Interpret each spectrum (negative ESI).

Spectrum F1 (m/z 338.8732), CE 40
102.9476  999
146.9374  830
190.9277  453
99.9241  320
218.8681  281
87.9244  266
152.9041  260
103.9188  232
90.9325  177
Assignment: Reads as inorganic or metal-containing ion. The spectrum may be mixed. RT 1.7 min.

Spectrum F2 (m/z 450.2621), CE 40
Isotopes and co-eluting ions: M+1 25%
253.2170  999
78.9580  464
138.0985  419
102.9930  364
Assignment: Likely the lipid LPE 16:1 (C21H42NO7P, [M-H]-). RT 1.7 min.
Fragment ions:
  253.2170 C16H29O2-
  78.9580 O3P-

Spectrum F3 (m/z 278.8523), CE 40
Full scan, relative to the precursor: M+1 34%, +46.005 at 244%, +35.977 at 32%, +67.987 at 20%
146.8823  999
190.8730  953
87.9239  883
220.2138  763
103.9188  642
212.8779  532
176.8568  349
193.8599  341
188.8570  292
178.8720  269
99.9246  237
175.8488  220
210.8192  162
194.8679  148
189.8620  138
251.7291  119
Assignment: Reads as inorganic or metal-containing ion. RT 1.7 min.

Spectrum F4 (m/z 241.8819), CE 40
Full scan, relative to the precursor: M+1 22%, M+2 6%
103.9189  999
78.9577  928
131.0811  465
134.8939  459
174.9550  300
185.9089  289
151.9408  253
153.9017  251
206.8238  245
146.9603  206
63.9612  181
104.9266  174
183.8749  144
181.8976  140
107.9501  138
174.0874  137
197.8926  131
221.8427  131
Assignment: Reads as inorganic or metal-containing ion. RT 1.7 min.

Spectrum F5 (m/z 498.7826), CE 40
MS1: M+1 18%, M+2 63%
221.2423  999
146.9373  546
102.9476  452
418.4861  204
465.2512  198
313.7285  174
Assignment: Reads as inorganic or metal-containing ion. A better scan would help confirm this. RT 1.7 min.

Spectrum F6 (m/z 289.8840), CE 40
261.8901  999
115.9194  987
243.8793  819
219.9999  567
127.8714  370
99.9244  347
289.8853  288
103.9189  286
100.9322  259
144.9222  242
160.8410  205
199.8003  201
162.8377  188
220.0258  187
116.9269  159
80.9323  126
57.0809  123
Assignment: Reads as inorganic or metal-containing ion. A better scan would help confirm this. The spectrum may be mixed. RT 1.7 min.

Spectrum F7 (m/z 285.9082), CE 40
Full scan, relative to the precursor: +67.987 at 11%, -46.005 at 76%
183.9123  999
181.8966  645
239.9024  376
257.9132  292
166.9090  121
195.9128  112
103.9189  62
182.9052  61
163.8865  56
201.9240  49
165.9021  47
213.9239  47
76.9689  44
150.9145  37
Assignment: Reads as inorganic or metal-containing ion. RT 1.7 min.

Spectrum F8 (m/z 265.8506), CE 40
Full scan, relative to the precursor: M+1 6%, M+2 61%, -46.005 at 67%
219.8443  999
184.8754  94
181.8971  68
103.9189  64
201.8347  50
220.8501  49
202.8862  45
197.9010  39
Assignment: Reads as inorganic or metal-containing ion. RT 1.7 min.

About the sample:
Organism: Edwardsiella tarda
Mass spectrometer: Agilent 6470A
Sample metadata: treatment: control (no arginine); time: 5 h; material: Bacterial cells; medium: M9 minimal medium; strain: ATCC 15947; chromatography: Normal phase; Agilent ZORBAX Eclipse Plus C18 (100 x 2.1 mm, 3.5 µm)
Study: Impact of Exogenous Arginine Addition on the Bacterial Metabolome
